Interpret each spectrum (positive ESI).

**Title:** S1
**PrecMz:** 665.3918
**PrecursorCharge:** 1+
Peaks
85.0292: 0.08 <C4H5O2+>,
123.0807: 0.06 <C8H11O+>,
145.0499: 0.04 <C6H9O4+>,
171.1173: 0.09 <C13H15+>,
173.1327: 0.08 <C13H17+>,
191.1436: 0.35 <C13H19O+>,
199.1128: 0.08 <C14H15O+>,
205.1227: 0.07 <C13H17O2+>,
205.1596: 0.08 <C14H21O+>,
217.1229: 0.07 <C14H17O2+>,
217.1603: 0.04,
235.1692: 1.00 <C15H23O2+>,
279.2601: 0.05,
430.0876: 0.05,
467.3143: 0.20,
485.3252: 0.22 <C30H45O5+>,
503.3359: 0.63 <C30H47O6+>,
656.0864: 0.05
Annotation: Likely formula C36H56O11 ([M+H]+, ion C36H57O11+). This scan alone may not settle the call. RT = 5.6 min

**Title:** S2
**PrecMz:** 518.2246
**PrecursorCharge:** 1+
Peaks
99.0446: 0.12 <C5H7O2+>,
105.0707: 0.09 <C8H9+>,
133.1017: 0.10 <C10H13+>,
137.9171: 0.05,
161.0962: 0.27 <C11H13O+>,
163.1118: 0.48 <C11H15O+>,
179.1066: 1.00 <C11H15O2+>,
189.0920: 0.12 <C12H13O2+>,
207.1024: 0.11 <C12H15O3+>,
229.9257: 0.04,
237.1674: 0.05,
351.1445: 0.10 <C18H23O7+>
Annotation: Likely formula C23H32O12 ([M+NH4]+, ion C23H36NO12+). This scan alone may not settle the call. RT = 5.5 min.
Chance of each structure for C23H32O12 [M+NH4]+: C=CCc1cc(OC)c(OC2OC(COC(=O)CC(C)(O)CC(=O)O)C(O)C(O)C2O)c(OC)c1 (in silico) 0.16 | not listed 0.84

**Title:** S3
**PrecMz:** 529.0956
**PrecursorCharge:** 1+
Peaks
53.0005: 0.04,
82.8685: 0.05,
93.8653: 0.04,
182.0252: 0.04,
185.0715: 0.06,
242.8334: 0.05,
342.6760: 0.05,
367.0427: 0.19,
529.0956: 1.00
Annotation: Best ion formula, uncertain: C23H22NaO13+. RT = 5.2 min

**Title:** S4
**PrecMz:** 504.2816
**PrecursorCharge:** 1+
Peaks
57.0343: 0.04 <C3H5O+>,
73.0292: 0.11 <C3H5O2+>,
85.0290: 0.20 <C4H5O2+>,
97.0288: 0.15 <C5H5O2+>,
115.0393: 0.13 <C5H7O3+>,
127.0390: 0.11 <C6H7O3+>,
133.0497: 0.17 <C5H9O4+>,
133.1013: 1.00 <C10H13+>,
145.0496: 0.15 <C6H9O4+>,
163.0603: 0.04 <C6H11O5+>,
175.1482: 0.94 <C13H19+>
Annotation: Likely formula C24H38O10 ([M+NH4]+, ion C24H42NO10+). Class: Prenol lipids. This scan alone may not settle the call. RT = 5.6 min

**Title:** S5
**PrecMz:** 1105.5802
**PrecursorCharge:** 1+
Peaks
85.0290: 0.16 <C4H5O2+>,
97.0288: 0.04 <C5H5O2+>,
127.0392: 0.07 <C6H7O3+>,
145.0498: 0.24 <C6H9O4+>,
163.0602: 0.10 <C6H11O5+>,
189.1635: 0.16 <C14H21+>,
207.1744: 0.37 <C14H23O+>,
235.1693: 1.00 <C15H23O2+>,
325.1140: 0.05 <C12H21O10+>,
439.3577: 0.27 <C30H47O2+>,
457.3678: 0.95 <C30H49O3+>,
457.4327: 0.05,
601.4072: 0.07,
619.4197: 0.14 <C36H59O8+>
Annotation: Likely formula C54H88O23 ([M+H]+, ion C54H89O23+). Class: Prenol lipids. RT = 5.2 min.
Chance of each structure for C54H88O23 [M+H]+: Calenduloside D, CC1(C)CCC2(C(=O)OC3OC(CO)C(O)C(O)C3O)CCC3(C)C(=CCC4C5(C)CCC(OC6OC(CO)C(O)C(OC7OC(CO)C(O)C(O)C7O)C6OC6OC(CO)C(O)C(O)C6O)C(C)(C)C5CCC43C)C2C1 0.10 | not listed 0.90

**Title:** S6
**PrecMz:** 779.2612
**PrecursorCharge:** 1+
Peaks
69.0342: 0.06 <C4H5O+>,
71.0498: 0.09 <C4H7O+>,
85.0290: 0.44 <C4H5O2+>,
97.0288: 0.07 <C5H5O2+>,
127.0393: 0.16 <C6H7O3+>,
129.0545: 0.09 <C6H9O3+>,
133.0497: 0.05 <C5H9O4+>,
145.0496: 0.17 <C6H9O4+>,
147.0441: 1.00 <C9H7O2+>,
165.0540: 0.07 <C9H9O3+>,
291.0860: 0.11 <C15H15O6+>,
309.0964: 0.27 <C15H17O7+>
Annotation: Best ion formula, uncertain: C33H47O21+. RT = 5.0 min

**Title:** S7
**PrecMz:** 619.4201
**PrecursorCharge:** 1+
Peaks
119.0858: 0.04 <C9H11+>,
123.0805: 0.04 <C8H11O+>,
139.0757: 0.10 <C8H11O2+>,
189.1636: 0.35 <C14H21+>,
205.1591: 0.06 <C14H21O+>,
207.1745: 0.55 <C14H23O+>,
217.1584: 0.07 <C15H21O+>,
235.1692: 1.00 <C15H23O2+>,
439.3568: 0.15 <C30H47O2+>,
457.3677: 0.63 <C30H49O3+>,
601.4150: 0.07
Annotation: Best ion formula, uncertain: C36H59O8+. RT = 5.2 min

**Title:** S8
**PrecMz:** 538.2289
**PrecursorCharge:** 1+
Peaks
85.0289: 0.09 <C4H5O2+>,
131.0491: 0.05 <C9H7O+>,
137.0597: 0.97 <C8H9O2+>,
145.0496: 0.04 <C6H9O4+>,
163.0753: 0.14 <C10H11O2+>,
223.0967: 0.06 <C12H15O4+>,
263.1068: 0.04 <C18H15O2+>,
291.1014: 0.17 <C19H15O3+>,
305.1171: 0.08,
323.1277: 0.31,
341.1382: 1.00 <C20H21O5+>,
359.1487: 0.46 <C20H23O6+>
Annotation: [M+NH4]+ of C26H32O11; a weak lead is Matairesinoside, COc1cc(CC2COC(=O)C2Cc2ccc(OC3OC(CO)C(O)C(O)C3O)c(OC)c2)ccc1O or something close to it. Class: Lignan glycosides. RT = 5.0 min.
Chance of each structure for C26H32O11 [M+NH4]+: Matairesinoside, COc1cc(CC2COC(=O)C2Cc2ccc(OC3OC(CO)C(O)C(O)C3O)c(OC)c2)ccc1O 0.53 | Styraxlignolide d, COc1cc(CC2C(=O)OCC2Cc2ccc(OC3OC(CO)C(O)C(O)C3O)c(OC)c2)ccc1O 0.08 | not listed 0.39

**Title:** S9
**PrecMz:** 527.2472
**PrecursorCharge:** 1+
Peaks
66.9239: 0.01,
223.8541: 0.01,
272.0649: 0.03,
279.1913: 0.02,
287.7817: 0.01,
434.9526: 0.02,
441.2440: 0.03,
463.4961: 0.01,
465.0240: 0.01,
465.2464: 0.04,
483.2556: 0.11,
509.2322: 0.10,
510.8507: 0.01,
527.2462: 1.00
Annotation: Best ion formula, uncertain: C24H40NaO11+. This scan alone may not settle the call. RT = 5.5 min

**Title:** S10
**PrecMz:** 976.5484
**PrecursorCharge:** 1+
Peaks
85.0290: 0.56 <C4H5O2+>,
91.0396: 0.06 <C3H7O3+>,
97.0288: 0.12 <C5H5O2+>,
127.0391: 0.28 <C6H7O3+>,
145.0495: 1.00 <C6H9O4+>,
163.0599: 0.41 <C6H11O5+>,
191.1799: 0.10 <C14H23+>,
203.1789: 0.05 <C15H23+>,
289.0916: 0.05 <C12H17O8+>,
325.1124: 0.29 <C12H21O10+>,
455.3523: 0.23 <C30H47O3+>
Annotation: [M+NH4]+ of C48H78O19; a weak lead is CC1(C)CCC2(C(=O)O)CCC3(C)C(=CCC4C5(C)CCC(OC6OC(CO)C(O)C(OC7OC(CO)C(O)C(O)C7O)C6OC6OC(CO)C(O)C(O)C6O)C(C)(CO)C5CCC43C)C2C1 or something close to it. Class: Prenol lipids. RT = 5.4 min

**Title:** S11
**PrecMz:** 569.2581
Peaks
178.0911: 0.02,
275.1616: 0.10 <C15H24NaO3+>,
317.0843: 0.39 <C11H18NaO9+>,
337.2827: 0.03,
337.3171: 0.02,
569.2559: 1.00 <precursor>
Annotation: Best ion formula, uncertain: C26H42NaO12+. RT = 5.6 min

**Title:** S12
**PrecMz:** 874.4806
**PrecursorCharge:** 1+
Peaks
85.0290: 0.18 <C4H5O2+>,
97.0285: 0.05 <C5H5O2+>,
127.0391: 0.06 <C6H7O3+>,
145.0493: 0.12 <C6H9O4+>,
221.1530: 0.05 <C14H21O2+>,
233.1535: 0.05 <C15H21O2+>,
249.1485: 1.00 <C15H21O3+>,
455.3153: 0.10 <C29H43O4+>,
497.3261: 0.25 <C31H45O5+>,
515.3395: 0.11
Annotation: Likely formula C43H68O17 ([M+NH4]+, ion C43H72NO17+). RT = 5.4 min

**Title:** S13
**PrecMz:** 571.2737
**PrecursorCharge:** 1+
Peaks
277.1490: 0.02,
277.1774: 0.16 <C15H26NaO3+>,
317.0483: 0.03 <C10H14NaO10+>,
317.0843: 0.48 <C11H18NaO9+>,
335.0966: 0.02 <C13H19O10+>,
423.0779: 0.02,
525.2010: 0.03,
571.2720: 1.00 <precursor>
Annotation: Best ion formula, uncertain: C26H44NaO12+. RT = 5.6 min

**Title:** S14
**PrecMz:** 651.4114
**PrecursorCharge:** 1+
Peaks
85.0291: 0.06 <C4H5O2+>,
123.0806: 0.08 <C8H11O+>,
139.0751: 0.07 <C8H11O2+>,
159.1168: 0.04 <C12H15+>,
173.1325: 0.11 <C13H17+>,
185.1327: 0.13 <C14H17+>,
191.1430: 0.32 <C13H19O+>,
203.1431: 0.13 <C14H19O+>,
205.1587: 0.10 <C14H21O+>,
235.1693: 1.00 <C15H23O2+>,
397.3098: 0.09 <C27H41O2+>,
435.3272: 0.05,
453.3374: 0.08 <C30H45O3+>,
471.3463: 0.26 <C30H47O4+>,
489.3575: 0.50 <C30H49O5+>
Annotation: Best ion formula, uncertain: C36H59O10+. This ion alone may not settle the call. RT = 5.4 min

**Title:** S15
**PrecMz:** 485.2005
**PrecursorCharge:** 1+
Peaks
133.1012: 0.05 <C10H13+>,
175.1488: 0.05 <C13H19+>,
229.0718: 0.05 <C10H13O6+>,
317.0844: 1.00 <C11H18NaO9+>,
331.3493: 0.05,
374.9536: 0.05,
467.3188: 0.09,
485.1985: 1.00 <precursor>
Annotation: Best ion formula, uncertain: C21H34NaO11+. This scan alone may not settle the call. RT = 5.5 min

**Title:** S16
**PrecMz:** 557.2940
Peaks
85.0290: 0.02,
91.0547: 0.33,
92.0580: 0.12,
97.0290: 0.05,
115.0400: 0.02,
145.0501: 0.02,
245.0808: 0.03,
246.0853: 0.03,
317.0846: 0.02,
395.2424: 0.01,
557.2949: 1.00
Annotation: Small ions: 145.0501 C6H9O4+, 97.0290 C5H5O2+, 91.0547 C7H7+. Possible markers: 91.0547 (benzyl or tropylium). RT = 5.4 min

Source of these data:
Species: Neolitsea sericea
Instrument: Orbitrap Fusion
Setting: botanical garden, adult live plants
Material: leaf
Dataset: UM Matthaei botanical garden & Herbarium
Tags: Plant peptides
